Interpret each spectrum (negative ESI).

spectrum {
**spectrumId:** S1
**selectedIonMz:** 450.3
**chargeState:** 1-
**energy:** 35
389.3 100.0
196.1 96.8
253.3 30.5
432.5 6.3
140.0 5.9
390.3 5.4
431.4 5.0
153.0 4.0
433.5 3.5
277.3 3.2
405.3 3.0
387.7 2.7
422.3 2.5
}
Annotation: Ion formula probably C22H45NO6P-. This spectrum alone may not be enough to confirm it. Eluted at 5869 s.

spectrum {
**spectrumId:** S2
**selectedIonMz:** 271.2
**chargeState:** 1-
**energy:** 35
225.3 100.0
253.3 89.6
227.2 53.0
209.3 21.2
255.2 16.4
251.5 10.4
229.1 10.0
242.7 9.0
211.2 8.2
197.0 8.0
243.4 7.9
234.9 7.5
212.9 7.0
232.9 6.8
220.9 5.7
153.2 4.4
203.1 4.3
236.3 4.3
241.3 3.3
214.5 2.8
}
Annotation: Ion formula probably C16H31O3-. This spectrum alone may not be enough to confirm it. Eluted at 5865 s.

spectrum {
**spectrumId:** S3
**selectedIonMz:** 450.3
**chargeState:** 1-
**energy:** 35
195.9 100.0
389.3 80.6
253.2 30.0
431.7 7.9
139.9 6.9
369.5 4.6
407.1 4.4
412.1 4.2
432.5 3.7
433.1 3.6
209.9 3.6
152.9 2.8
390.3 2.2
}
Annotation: Ion formula probably C22H45NO6P-. This spectrum alone may not be enough to confirm it. Eluted at 5864 s.

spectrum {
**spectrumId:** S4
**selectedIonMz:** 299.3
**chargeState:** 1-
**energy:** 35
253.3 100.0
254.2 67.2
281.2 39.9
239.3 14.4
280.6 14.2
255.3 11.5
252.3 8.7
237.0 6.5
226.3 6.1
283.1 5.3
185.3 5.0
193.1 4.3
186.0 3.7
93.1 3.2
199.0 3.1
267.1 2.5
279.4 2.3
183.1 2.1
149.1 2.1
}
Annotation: Ion formula probably C18H35O3-. This spectrum alone may not be enough to confirm it. Eluted at 6166 s.

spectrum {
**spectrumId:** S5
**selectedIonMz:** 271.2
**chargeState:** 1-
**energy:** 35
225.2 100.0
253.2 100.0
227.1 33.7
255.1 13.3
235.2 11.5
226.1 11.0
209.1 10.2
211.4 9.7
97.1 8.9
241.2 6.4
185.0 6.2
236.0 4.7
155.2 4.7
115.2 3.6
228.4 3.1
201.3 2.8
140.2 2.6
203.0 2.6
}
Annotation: Ion formula probably C16H31O3-. This spectrum alone may not be enough to confirm it. Eluted at 5832 s.

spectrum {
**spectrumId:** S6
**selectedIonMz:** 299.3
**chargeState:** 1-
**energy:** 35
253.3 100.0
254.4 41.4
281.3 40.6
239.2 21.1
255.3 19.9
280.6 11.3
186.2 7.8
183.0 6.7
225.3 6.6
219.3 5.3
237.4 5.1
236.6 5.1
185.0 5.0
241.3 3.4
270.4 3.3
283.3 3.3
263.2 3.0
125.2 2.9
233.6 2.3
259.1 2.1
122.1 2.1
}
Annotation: Ion formula probably C18H35O3-. This spectrum alone may not be enough to confirm it. Eluted at 6164 s.

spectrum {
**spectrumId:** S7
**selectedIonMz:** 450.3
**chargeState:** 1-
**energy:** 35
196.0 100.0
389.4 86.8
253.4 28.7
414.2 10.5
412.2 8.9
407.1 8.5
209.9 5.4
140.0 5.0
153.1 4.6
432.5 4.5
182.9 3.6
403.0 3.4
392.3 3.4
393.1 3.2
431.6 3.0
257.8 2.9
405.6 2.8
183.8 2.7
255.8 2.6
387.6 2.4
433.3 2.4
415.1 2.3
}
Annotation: Ion formula probably C22H45NO6P-. This spectrum alone may not be enough to confirm it. Eluted at 5899 s.

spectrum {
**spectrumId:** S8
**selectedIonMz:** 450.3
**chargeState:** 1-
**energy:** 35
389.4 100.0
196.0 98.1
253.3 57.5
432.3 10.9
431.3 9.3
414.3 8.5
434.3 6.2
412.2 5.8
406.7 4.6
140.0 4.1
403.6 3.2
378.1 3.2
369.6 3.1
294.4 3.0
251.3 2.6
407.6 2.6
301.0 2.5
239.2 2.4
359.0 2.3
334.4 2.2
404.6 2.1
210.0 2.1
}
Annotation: Ion formula probably C22H45NO6P-. This spectrum alone may not be enough to confirm it. Eluted at 5907 s.

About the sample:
Listed for the study as a whole: food metagenome, blank sample
Acquired on: LTQ-FT (Thermo Fisher Scientific)
This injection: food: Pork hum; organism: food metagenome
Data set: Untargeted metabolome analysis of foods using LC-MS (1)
